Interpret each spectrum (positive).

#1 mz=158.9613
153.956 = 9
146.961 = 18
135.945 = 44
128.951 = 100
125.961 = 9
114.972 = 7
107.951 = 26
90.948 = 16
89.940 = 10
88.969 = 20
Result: Reads as inorganic or metal-containing ion. Retention 1.4 min.

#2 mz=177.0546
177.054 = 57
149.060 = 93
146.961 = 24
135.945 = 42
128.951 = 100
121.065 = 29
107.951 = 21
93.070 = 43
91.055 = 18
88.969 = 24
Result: Tentative composition C10H9O3+. Retention 1.4 min.

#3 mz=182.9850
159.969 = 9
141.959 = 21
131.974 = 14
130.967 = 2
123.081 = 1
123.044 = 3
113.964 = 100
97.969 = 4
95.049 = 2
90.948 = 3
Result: Reads as inorganic or metal-containing ion. Retention 1.4 min.

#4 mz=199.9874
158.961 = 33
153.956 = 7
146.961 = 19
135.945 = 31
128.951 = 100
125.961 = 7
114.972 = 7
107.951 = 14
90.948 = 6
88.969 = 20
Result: Reads as inorganic or metal-containing ion. Retention 1.4 min.

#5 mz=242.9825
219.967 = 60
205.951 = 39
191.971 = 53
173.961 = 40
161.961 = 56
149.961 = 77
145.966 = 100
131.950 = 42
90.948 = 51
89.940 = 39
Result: Reads as inorganic or metal-containing ion. Retention 1.4 min.

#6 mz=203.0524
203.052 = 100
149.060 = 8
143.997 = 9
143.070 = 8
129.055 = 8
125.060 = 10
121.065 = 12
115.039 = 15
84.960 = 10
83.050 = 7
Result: No annotation. Retention 1.4 min.

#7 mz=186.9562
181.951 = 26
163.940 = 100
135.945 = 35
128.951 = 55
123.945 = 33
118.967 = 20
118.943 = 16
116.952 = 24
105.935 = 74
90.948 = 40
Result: Reads as inorganic or metal-containing ion. Retention 1.5 min.

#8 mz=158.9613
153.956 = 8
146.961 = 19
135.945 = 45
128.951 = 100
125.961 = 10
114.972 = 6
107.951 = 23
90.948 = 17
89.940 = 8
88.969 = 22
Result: Reads as inorganic or metal-containing ion. Retention 1.5 min.

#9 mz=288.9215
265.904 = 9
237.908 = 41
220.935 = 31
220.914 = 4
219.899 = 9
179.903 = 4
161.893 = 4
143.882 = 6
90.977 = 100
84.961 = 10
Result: Reads as inorganic or metal-containing ion. Retention 1.5 min.

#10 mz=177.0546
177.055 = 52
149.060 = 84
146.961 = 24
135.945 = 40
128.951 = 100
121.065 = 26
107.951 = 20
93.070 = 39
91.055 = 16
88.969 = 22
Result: Tentative composition C10H9O3+. Retention 1.5 min.

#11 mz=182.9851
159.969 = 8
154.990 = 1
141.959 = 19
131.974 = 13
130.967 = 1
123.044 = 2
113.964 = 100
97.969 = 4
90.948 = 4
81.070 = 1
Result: Reads as inorganic or metal-containing ion. Retention 1.5 min.

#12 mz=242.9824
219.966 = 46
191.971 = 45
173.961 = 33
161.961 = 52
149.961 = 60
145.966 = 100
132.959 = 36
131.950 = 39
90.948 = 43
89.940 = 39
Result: Reads as inorganic or metal-containing ion. Retention 1.5 min.

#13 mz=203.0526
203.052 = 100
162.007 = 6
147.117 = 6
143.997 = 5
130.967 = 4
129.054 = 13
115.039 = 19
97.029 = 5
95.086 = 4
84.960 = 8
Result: No annotation. Retention 1.5 min.

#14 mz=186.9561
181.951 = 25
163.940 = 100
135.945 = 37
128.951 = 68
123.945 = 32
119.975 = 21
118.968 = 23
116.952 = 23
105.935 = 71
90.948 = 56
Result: Reads as inorganic or metal-containing ion. Retention 1.5 min.

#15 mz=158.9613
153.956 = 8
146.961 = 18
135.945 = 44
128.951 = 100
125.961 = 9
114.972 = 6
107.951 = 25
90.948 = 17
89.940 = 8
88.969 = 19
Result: Reads as inorganic or metal-containing ion. Retention 1.6 min.

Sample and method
Species: Stachytarpheta cayennensis
Mass spectrometer: Q Exactive
Extract: methanol-water (4:1)
Latitude and longitude as deposited: 21.62 N, 158.02 W
Method: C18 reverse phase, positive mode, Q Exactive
Material: plant
Data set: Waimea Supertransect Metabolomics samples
